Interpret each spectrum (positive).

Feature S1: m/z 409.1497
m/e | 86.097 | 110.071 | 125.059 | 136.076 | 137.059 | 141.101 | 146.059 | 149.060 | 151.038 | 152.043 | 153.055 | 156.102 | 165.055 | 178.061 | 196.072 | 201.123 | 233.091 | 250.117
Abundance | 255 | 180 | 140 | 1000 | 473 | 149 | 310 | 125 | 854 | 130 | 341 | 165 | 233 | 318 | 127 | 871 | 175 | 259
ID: Small ions: 156.102 C8H14NO2+, 153.055 C8H9O3+, 136.076 C8H10NO+, 110.071 C5H8N3+, 86.097 C5H12N+. Often a marker: 136.076 (tyrosine immonium), 110.071 (histidine immonium), 86.097 (leucine or isoleucine immonium); isomers are possible. Tentative formulas, best first: C13H25N6O7S+ 0.13. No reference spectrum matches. RT = 2.6 min

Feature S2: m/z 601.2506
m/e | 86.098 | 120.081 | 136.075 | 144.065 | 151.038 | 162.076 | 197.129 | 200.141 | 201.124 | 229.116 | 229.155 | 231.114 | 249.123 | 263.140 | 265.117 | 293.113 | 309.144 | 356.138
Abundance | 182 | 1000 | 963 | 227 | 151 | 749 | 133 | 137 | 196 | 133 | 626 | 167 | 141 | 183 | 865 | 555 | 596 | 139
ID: Small ions: 162.076 C6H12NO4+, 144.065 C6H10NO3+, 136.075 C8H10NO+. Often a marker: 136.075 (tyrosine immonium); isomers are possible. No formula scored well. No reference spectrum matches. RT = 3.4 min

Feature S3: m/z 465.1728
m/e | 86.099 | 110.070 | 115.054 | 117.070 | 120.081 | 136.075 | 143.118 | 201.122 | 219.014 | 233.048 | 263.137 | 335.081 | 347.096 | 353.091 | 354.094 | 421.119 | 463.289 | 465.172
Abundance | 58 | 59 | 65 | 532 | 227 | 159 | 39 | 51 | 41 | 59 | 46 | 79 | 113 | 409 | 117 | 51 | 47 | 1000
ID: Small ions: 143.118 C7H15N2O+, 136.075 C8H10NO+, 117.070 C9H9+, 115.054 C9H7+. Often a marker: 136.075 (tyrosine immonium); isomers are possible. No formula scored well. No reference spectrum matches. RT = 3.4 min

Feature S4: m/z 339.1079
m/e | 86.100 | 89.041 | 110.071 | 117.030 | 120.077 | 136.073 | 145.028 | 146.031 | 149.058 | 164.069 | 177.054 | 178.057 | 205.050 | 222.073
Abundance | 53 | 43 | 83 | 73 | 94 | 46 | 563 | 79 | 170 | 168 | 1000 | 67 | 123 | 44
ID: Tentative composition C16H19O8+. This spectrum alone may not be enough to confirm it. RT = 3.6 min.
Peak formulas, by exact mass: 145.028 C9H5O2+ (loss of C7H14O6); 177.054 C10H9O3+ (loss of C6H10O5); 205.050 C11H9O4+ (loss of C5H10O4)

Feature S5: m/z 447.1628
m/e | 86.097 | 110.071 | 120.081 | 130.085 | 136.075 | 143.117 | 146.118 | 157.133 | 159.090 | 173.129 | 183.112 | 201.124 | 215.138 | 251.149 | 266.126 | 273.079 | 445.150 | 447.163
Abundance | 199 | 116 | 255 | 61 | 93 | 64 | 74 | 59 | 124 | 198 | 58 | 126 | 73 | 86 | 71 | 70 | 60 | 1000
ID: Small ions: 173.129 C8H17N2O2+, 110.071 C5H8N3+. Often a marker: 110.071 (histidine immonium); isomers are possible. No formula scored well. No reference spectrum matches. RT = 3.7 min

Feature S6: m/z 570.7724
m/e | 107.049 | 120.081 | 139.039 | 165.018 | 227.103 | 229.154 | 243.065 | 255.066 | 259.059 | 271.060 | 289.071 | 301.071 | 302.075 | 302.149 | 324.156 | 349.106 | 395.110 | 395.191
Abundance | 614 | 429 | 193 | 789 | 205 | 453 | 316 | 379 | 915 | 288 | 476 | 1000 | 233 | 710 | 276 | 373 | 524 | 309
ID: Small ions: 139.039 C7H7O3+, 107.049 C7H7O+. No formula scored well. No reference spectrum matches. RT = 3.8 min

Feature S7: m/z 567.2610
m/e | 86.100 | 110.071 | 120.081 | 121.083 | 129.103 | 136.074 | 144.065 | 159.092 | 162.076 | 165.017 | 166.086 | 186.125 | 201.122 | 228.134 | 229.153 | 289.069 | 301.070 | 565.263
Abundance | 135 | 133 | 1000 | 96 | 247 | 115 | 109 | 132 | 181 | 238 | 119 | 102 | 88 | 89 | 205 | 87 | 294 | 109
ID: Small ions: 162.076 C6H12NO4+, 159.092 C10H11N2+, 144.065 C6H10NO3+, 110.071 C5H8N3+. No formula scored well. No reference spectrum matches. RT = 3.9 min

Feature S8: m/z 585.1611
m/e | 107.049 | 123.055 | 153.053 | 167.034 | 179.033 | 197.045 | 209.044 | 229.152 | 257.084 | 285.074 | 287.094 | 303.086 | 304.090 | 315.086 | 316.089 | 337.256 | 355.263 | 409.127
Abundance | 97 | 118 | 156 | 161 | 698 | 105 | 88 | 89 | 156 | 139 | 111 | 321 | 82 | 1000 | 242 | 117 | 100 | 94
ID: Small ions: 123.055 C6H7N2O+, 107.049 C7H7O+. No formula scored well. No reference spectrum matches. RT = 4.3 min

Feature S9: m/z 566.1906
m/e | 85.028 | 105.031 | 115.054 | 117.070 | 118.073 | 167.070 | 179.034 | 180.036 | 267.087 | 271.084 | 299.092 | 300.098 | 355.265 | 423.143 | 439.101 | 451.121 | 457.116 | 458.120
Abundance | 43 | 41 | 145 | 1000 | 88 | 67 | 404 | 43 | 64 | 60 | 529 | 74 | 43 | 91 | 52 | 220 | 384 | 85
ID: Small ions: 117.070 C9H9+, 115.054 C9H7+. No formula scored well. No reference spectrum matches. RT = 4.5 min

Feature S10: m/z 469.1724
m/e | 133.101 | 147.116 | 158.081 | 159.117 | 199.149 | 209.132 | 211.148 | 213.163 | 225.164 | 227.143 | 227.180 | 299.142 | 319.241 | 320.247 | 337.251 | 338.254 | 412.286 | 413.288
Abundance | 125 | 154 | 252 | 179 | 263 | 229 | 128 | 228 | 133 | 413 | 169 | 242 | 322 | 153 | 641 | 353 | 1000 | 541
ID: Small ions: 158.081 C7H12NO3+, 133.101 C10H13+. No formula scored well. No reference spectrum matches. RT = 4.8 min

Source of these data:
Species: Mus musculus
MS platform: impact
Run details: method: C18 RP-UHPLC, Bruker Maxis Impact, positive mode LC-MS/MS
Keywords: GNPS, Metabolomics, mus musculus
